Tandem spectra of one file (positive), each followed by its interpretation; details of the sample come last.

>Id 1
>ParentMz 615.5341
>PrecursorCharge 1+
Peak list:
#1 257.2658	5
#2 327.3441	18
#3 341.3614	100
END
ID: Best ion formula, uncertain: C40H71O4+. This scan alone may not settle the call. Retention time: 1300 s.

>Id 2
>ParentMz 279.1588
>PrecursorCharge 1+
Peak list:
#1 95.1305	4
#2 109.1017	4
#3 149.0235	100 C8H5O3+
#4 163.0970	2
#5 169.1358	3
#6 195.9223	3
#7 209.0895	3
#8 217.8592	3
#9 239.2979	3
#10 261.1871	5
#11 261.2236	3
#12 267.2675	3
#13 268.8954	3
#14 279.1553	17
END
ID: Ion C16H23O4+, likely [M+H]+ of C16H22O4; structure open. Likely class: Benzene and substituted derivatives. This scan alone may not settle the call. Retention time: 1306 s.
Candidates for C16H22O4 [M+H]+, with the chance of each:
- Dibutyl phthalate, CCCCOC(=O)c1ccccc1C(=O)OCCCC: 0.29
- Diisobutyl phthalate, CC(C)COC(=O)c1ccccc1C(=O)OCC(C)C: 0.08
- Octyl hydrogen phthalate, CCCCCCCCOC(=O)c1ccccc1C(=O)O: 0.05
- Butyl isobutyl phthalate, CCCCOC(=O)c1ccccc1C(=O)OCC(C)C: 0.03
- not listed: 0.55

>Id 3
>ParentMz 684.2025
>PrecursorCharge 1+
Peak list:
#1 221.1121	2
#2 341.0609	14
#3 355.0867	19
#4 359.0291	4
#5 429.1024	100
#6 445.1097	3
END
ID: Reads as siloxane background ion. This scan alone may not settle the call. Retention time: 1312 s.

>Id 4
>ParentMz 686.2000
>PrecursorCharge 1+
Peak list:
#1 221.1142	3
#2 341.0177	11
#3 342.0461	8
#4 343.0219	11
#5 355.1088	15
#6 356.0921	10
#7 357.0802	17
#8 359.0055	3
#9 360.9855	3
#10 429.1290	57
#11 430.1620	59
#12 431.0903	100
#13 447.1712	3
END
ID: Reads as siloxane background ion. This scan alone may not settle the call. Retention time: 1313 s.

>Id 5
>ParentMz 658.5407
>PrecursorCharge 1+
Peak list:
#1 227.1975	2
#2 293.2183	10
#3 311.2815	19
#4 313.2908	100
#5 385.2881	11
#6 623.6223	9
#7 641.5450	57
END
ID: Best ion formula, uncertain: C41H72NO5+. This scan alone may not settle the call. Retention time: 1318 s.

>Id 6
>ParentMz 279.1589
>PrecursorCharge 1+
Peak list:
#1 126.0753	3
#2 136.1757	2
#3 137.0951	4
#4 149.0235	100 C8H5O3+
#5 279.1565	16 C16H23O4+ precursor
END
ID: Ion C16H23O4+, likely [M+H]+ of C16H22O4; structure open. Likely class: Benzene and substituted derivatives. Retention time: 1319 s.
Candidates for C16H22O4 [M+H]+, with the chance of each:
- Dibutyl phthalate, CCCCOC(=O)c1ccccc1C(=O)OCCCC: 0.32
- Diisobutyl phthalate, CC(C)COC(=O)c1ccccc1C(=O)OCC(C)C: 0.08
- Octyl hydrogen phthalate, CCCCCCCCOC(=O)c1ccccc1C(=O)O: 0.06
- not listed: 0.54

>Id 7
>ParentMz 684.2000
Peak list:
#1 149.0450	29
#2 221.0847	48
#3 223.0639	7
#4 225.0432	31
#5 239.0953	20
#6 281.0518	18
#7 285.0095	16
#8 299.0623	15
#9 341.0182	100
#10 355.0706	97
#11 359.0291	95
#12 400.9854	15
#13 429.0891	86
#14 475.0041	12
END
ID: Fragments with one fitting formula: 149.0450 C5H9O5+. No formula scored well. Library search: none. Retention time: 1323 s.

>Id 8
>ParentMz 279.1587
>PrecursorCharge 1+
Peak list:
#1 104.0549	3
#2 109.1014	4 C8H13+
#3 123.1175	3
#4 137.0963	6 C9H13O+
#5 149.0235	100 C8H5O3+
#6 163.8138	3
#7 192.2008	2
#8 204.1723	3
#9 259.8635	2
#10 279.1563	12 C16H23O4+ precursor
END
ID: Tentatively Dibutyl phthalate, CCCCOC(=O)c1ccccc1C(=O)OCCCC or a related isomer (C16H22O4, [M+H]+). Likely class: Benzene and substituted derivatives. Retention time: 1327 s.
Candidates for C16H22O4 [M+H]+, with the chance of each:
- Dibutyl phthalate, CCCCOC(=O)c1ccccc1C(=O)OCCCC: 0.51
- Diisobutyl phthalate, CC(C)COC(=O)c1ccccc1C(=O)OCC(C)C: 0.07
- MEHP, CCCCC(CC)COC(=O)c1ccccc1C(=O)O: 0.05
- not listed: 0.37

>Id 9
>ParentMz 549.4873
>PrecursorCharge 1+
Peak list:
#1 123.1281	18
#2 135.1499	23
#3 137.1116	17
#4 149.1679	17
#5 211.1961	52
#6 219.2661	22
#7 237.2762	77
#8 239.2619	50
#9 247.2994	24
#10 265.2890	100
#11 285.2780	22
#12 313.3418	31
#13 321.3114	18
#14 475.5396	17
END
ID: Best ion formula, uncertain: C35H65O4+. Retention time: 1333 s.

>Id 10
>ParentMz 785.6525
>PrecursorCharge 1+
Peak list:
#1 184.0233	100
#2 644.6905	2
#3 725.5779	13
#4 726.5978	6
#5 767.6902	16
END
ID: Best ion formula, uncertain: C45H90N2O6P+. Retention time: 1338 s.

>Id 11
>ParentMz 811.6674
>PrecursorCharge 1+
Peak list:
#1 184.0895	100
#2 627.6682	8
#3 628.6761	4 C44H86N+
#4 751.6586	49
#5 752.6767	25
#6 793.8313	22
END
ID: Probably SM 42:3;O2, C47H91N2O6P, as [M+H]+. This scan alone may not settle the call. Retention time: 1347 s.

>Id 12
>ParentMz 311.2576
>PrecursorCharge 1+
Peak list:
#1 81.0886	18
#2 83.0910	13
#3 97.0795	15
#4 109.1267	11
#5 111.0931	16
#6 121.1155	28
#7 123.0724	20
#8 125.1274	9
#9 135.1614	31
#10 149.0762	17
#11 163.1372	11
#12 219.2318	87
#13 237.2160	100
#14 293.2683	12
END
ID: The ion is C19H35O3+. This scan alone may not settle the call. Much of the strong signal is not assigned to this ion. Retention time: 1348 s.

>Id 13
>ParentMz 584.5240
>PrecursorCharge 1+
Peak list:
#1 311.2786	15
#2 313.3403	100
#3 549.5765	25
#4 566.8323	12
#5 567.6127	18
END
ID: Best ion formula, uncertain: C35H70NO5+. Much of the strong signal is not assigned to this ion. Retention time: 1348 s.

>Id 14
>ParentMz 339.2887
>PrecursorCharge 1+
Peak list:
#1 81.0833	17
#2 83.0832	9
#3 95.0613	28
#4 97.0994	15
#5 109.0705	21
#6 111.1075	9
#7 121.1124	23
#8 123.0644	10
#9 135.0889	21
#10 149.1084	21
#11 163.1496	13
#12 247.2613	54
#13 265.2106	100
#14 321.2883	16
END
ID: The ion is C21H39O3+. This scan alone may not settle the call. Much of the strong signal is not assigned to this ion. Retention time: 1352 s.

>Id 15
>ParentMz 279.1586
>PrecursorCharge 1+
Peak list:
#1 94.0471	2
#2 109.1019	3
#3 137.0966	8 C9H13O+
#4 149.0236	100 C8H5O3+
#5 191.1018	3
#6 279.1565	14 C16H23O4+ precursor
END
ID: Tentatively Dibutyl phthalate, CCCCOC(=O)c1ccccc1C(=O)OCCCC or a related isomer (C16H22O4, [M+H]+). Likely class: Benzene and substituted derivatives. Retention time: 1354 s.
Candidates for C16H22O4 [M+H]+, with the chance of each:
- Dibutyl phthalate, CCCCOC(=O)c1ccccc1C(=O)OCCCC: 0.51
- Diisobutyl phthalate, CC(C)COC(=O)c1ccccc1C(=O)OCC(C)C: 0.07
- MEHP, CCCCC(CC)COC(=O)c1ccccc1C(=O)O: 0.05
- not listed: 0.37

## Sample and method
Organism: Homo sapiens
Instrument: LTQ Orbitrap Velos
Study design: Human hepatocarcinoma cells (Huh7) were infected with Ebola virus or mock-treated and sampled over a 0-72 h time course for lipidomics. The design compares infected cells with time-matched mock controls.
Extract: chloroform/methanol lipid phase (MPLEx)
Treatment: Ebola virus infection
Method: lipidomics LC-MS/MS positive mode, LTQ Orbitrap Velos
Time: 48 h
Material: hepatocarcinoma cell line cells
Dataset: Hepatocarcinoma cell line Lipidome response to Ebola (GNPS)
Tags: omics, lipidomics, Ebola
